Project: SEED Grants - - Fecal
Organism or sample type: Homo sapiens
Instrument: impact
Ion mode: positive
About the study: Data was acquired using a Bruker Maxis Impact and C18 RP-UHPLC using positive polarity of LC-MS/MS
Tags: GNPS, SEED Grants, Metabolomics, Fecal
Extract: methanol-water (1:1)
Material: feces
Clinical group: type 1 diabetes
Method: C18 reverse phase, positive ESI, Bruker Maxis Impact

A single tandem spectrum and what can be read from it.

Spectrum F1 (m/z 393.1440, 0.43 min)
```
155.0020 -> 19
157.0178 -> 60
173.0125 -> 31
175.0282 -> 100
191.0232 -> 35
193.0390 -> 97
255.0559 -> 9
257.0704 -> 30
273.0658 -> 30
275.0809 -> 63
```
Candidate ion formulas, none certain: C20H20F3N2O3+ (100% of fragment height). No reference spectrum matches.
